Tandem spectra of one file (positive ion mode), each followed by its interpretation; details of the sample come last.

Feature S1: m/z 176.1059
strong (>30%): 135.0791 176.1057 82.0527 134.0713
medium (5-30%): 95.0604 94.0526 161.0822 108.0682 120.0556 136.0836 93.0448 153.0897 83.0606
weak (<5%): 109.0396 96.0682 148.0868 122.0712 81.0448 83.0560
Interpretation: Low-mass fragments fit 161.0822 C8H9N4+, 134.0713 C7H8N3+, 120.0556 C6H6N3+. tR 512 s.

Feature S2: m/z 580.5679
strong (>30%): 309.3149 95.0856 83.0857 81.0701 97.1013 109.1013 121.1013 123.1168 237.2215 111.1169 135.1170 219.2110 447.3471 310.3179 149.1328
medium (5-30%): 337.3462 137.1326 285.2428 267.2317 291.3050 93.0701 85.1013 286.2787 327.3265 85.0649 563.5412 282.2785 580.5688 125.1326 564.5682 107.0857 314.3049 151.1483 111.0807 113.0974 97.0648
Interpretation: Precursor loses NH3 to 563.5412. Tentative formulas, best first: C37H74NO3+ 0.74. If C37H74NO3+: fragment formulas: 563.5412 C37H71O3+, 337.3462 C23H45O+, 327.3265 C21H43O2+, 314.3049 C19H40NO2+, 309.3149 C21H41O+, 291.3050 C21H39+, 285.2428 C17H33O3+, 282.2785 C18H36NO+, 267.2317 C17H31O2+, 237.2215 C16H29O+, 219.2110 C16H27+, 151.1483 C11H19+, 137.1326 C10H17+, 125.1326 C9H17+, 111.1169 C8H15+, 111.0807 C7H11O+, 109.1013 C8H13+, 107.0857 C8H11+, 97.1013 C7H13+, 97.0648 C6H9O+, 95.0856 C7H11+, 93.0701 C7H9+, 85.1013 C6H13+, 85.0649 C5H9O+, 83.0857 C6H11+, 81.0701 C6H9+. tR 513 s.

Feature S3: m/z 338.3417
strong (>30%): 338.3416 [precursor] 97.1013 [C7H13+] 83.0857 [C6H11+] 95.0856 [C7H11+] 321.3151 [C22H41O+ (NH3 lost)] 81.0701 [C6H9+] 109.1013 [C8H13+] 111.1168 [C8H15+] 135.1168
medium (5-30%): 303.3048 [C22H39+ (H2O + NH3 lost)] 121.1012 298.2743 85.1013 [C6H13+] 149.1325 97.0648 [C6H9O+] 107.0856 [C8H11+] 111.0817 100.0758 [C5H10NO+] 114.0927 93.0701 [C7H9+] 123.1183 163.1478 [C12H19+] 125.0961 [C8H13O+] 128.1069 [C7H14NO+] 280.2683 139.1136 322.3232 198.1881 304.3117 125.1341 142.1246 79.0552 [C6H7+] 137.1343 156.1401 167.1454 170.1560
Interpretation: C22H44NO+; most likely C22H43NO as [M+H]+. No structure assigned. Class: Fatty Acyls. tR 513 s.

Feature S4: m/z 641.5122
strong (>30%): 641.5108 [precursor]
medium (5-30%): 89.0598 133.0859 283.2634 [C18H35O2+]
weak (<5%): 119.0867 177.1147 81.0709 [C6H9+] 85.1021 [C6H13+] 284.2703 97.1022 [C7H13+] 95.0866 [C7H11+] 311.2979 83.0865 [C6H11+] 447.3547 109.1019 [C8H13+] 255.2341 121.1024 107.0864 [C8H11+] 339.2939 111.1185 131.0718 135.1185 336.6648 108.9774 117.0921 [C6H13O2+] 253.8099 90.0638
Interpretation: Ion formula probably C39H70NaO5+. tR 513 s.

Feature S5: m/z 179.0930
strong (>30%): 137.0823 [C6H9N4+ (C2H2O lost)]
medium (5-30%): 95.0605 [C5H7N2+ (C3H4N2O lost)] 179.0930 [precursor] 138.0863 110.0714 [C5H8N3+ (C3H3NO lost)] 120.0558 [C6H6N3+ (C2H5NO lost)] 96.0557 [C4H6N3+ (C4H5NO lost)]
weak (<5%): 138.1020 136.0870 122.0715 161.0822 138.0677 81.0449 139.0979 97.0762 97.0398
Interpretation: C8H11N4O+; most likely C8H10N4O as [M+H]+. No structure assigned. tR 514 s.

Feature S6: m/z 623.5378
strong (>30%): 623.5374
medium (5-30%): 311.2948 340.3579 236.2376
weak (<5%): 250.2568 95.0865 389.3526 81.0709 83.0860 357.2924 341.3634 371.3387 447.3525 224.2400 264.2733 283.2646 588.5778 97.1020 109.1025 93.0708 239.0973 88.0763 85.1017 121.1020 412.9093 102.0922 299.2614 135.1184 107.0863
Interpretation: Low-mass fragments fit 107.0863 C8H11+, 88.0763 C4H10NO+, 85.1017 C6H13+, 83.0860 C6H11+. Tentative formulas, best first: C37H71N2O5+ 0.10. tR 514 s.

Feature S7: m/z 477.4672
strong (>30%): 97.1013 [C7H13+] 83.0857 [C6H11+] 95.0857 [C7H11+] 81.0701 [C6H9+] 191.1797 [C14H23+] 209.1902 [C14H25O+] 111.1170 [C8H15+] 135.1169 109.1013 [C8H13+] 121.1027 149.1326
medium (5-30%): 163.1483 [C12H19+] 447.3465 85.1013 [C6H13+] 263.2371 [C18H31O+] 107.0859 [C8H11+] 97.0648 [C6H9O+] 245.2269 [C18H29+] 219.2109 [C16H27+] 123.1183 237.2248 93.0709 [C7H9+] 153.1300 139.1135 125.1341 227.2044 133.1027 111.0816 161.1348 125.0979 181.1616 137.1342 119.0866 [C9H11+] 147.1182 192.1851 448.3593
Interpretation: C32H61O2+; most likely C32H60O2 as [M+H]+. No structure assigned. Class: Fatty Acyls. tR 515 s.
Ranked candidates for C32H60O2 [M+H]+: tetradecyl (8Z,11Z)-octadeca-8,11-dienoate, CCCCCCC=CCC=CCCCCCCC(=O)OCCCCCCCCCCCCCC: 0.28 | 11-methyltridecyl (9Z,12Z)-octadeca-9,12-dienoate, CCCCCC=CCC=CCCCCCCCC(=O)OCCCCCCCCCCC(C)CC: 0.09 | 12-methyltridecyl (9Z,12Z)-octadeca-9,12-dienoate, CCCCCC=CCC=CCCCCCCCC(=O)OCCCCCCCCCCCC(C)C: 0.04 | something else: 0.59

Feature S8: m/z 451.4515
strong (>30%): 219.2110 [C16H27+] 237.2213 [C16H29O+] 135.1168 83.0857 [C6H11+] 149.1326 121.1012 95.0856 [C7H11+] 97.1012 [C7H13+] 81.0701 [C6H9+] 85.1013 [C6H13+] 191.1795 [C14H23+] 109.1012 [C8H13+] 139.1118 [C9H15O+] 163.1482 [C12H19+] 107.0856 [C8H11+]
medium (5-30%): 153.1274 [C10H17O+] 93.0699 [C7H9+] 125.0961 [C8H13O+] 97.0649 [C6H9O+] 255.2317 [C16H31O2+] 209.1901 [C14H25O+] 123.1169 111.0805 [C7H11O+] 167.1432 [C11H19O+] 447.3471 220.2144 111.1168 [C8H15+] 238.2248 115.0754 [C6H11O2+] 181.1586 [C12H21O+] 137.1325 [C10H17+] 129.0910 [C7H13O2+] 143.1068 [C8H15O2+] 177.1639 [C13H21+] 171.1382 [C10H19O2+] 157.1223 [C9H17O2+]
Interpretation: Ion formula probably C30H59O2+. tR 515 s.

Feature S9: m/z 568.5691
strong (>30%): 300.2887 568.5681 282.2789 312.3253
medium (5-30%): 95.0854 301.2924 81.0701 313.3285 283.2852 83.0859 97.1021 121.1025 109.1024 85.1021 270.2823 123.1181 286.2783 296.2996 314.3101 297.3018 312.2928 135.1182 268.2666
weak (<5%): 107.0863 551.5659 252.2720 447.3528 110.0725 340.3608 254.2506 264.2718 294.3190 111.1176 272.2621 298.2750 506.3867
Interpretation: Low-mass fragments fit 95.0854 C7H11+, 83.0859 C6H11+, 81.0701 C6H9+. Tentative formulas, best first: C36H74NO3+ 0.48. tR 515 s.

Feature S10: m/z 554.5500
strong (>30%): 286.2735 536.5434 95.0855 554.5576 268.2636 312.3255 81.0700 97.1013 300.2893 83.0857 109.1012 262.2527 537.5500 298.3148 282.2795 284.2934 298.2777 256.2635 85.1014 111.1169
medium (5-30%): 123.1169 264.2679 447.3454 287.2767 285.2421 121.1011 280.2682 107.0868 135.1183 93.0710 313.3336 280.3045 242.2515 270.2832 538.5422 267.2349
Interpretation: Low-mass fragments fit 111.1169 C8H15+, 109.1012 C8H13+, 97.1013 C7H13+, 95.0855 C7H11+, 85.1014 C6H13+, 83.0857 C6H11+, 81.0700 C6H9+. tR 517 s.

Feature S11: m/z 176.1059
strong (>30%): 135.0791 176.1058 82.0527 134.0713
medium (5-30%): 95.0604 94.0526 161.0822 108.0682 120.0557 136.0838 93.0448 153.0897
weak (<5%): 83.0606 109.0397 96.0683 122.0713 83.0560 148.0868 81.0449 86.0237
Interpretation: Low-mass fragments fit 161.0822 C8H9N4+, 134.0713 C7H8N3+, 120.0557 C6H6N3+. tR 518 s.

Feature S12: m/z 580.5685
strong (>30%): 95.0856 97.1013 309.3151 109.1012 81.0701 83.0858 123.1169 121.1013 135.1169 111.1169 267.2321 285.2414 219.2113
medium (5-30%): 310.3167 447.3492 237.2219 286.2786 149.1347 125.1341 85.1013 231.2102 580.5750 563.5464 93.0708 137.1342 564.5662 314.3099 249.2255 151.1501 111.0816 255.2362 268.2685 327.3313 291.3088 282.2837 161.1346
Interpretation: Low-mass fragments fit 111.1169 C8H15+, 109.1012 C8H13+, 97.1013 C7H13+, 95.0856 C7H11+, 85.1013 C6H13+, 83.0858 C6H11+, 81.0701 C6H9+. Tentative formulas, best first: C37H74NO3+ 0.48. tR 519 s.

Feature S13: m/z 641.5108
strong (>30%): 641.5099 [precursor]
medium (5-30%): 283.2625 [C18H35O2+] 284.2712 81.0707 [C6H9+] 95.0865 [C7H11+]
weak (<5%): 109.1019 [C8H13+] 447.3531 311.2974 85.1019 [C6H13+] 83.0863 [C6H11+] 297.2827 462.9616 97.1020 [C7H13+] 255.2358 203.2423 449.8902 133.1018 [C10H13+] 464.3526 608.1172 93.0700 [C7H9+] 121.1025 194.1696 187.1493 [C14H19+] 85.0655 [C5H9O+]
Interpretation: Ion formula probably C39H70NaO5+. tR 519 s.

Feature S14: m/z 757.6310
strong (>30%): 757.6321 [precursor]
medium (5-30%): 95.0856 [C7H11+] 109.1024 81.0702 [C6H9+] 529.4230 [C32H58NaO4+] 83.0857 [C6H11+]
weak (<5%): 507.4510 121.1026 85.1021 [C6H13+] 123.1181 97.1022 [C7H13+] 481.4372 [C32H58NaO+] 135.1187 264.2726 530.4361 503.4177 515.4158 93.0708 [C7H9+] 447.3510 111.0814 [C7H11O+] 535.4785 107.0864 [C8H11+] 531.4464 299.2613 508.4453 543.4477 510.4619 557.4639 509.4667 493.4260 [C31H57O4+] 111.1179 137.1337 307.2639 [C20H35O2+] 79.0550 [C6H7+] 694.9060 504.4178
Interpretation: Ion formula probably C46H86NaO6+. tR 520 s.

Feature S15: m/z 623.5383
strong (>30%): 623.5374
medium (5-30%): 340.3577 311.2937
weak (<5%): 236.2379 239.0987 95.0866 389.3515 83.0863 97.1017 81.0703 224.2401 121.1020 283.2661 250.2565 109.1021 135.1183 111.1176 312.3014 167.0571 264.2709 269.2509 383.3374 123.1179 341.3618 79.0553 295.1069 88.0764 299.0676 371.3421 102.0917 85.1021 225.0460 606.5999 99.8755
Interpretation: Low-mass fragments fit 111.1176 C8H15+, 102.0917 C5H12NO+, 97.1017 C7H13+, 88.0764 C4H10NO+, 83.0863 C6H11+, 81.0703 C6H9+. tR 521 s.

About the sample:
Mass spectrometer: Q Exactive
Preparation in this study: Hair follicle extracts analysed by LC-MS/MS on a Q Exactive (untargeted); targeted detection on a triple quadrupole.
Sample: run type: standard
Study: hair follicles propimycin detection
MassIVE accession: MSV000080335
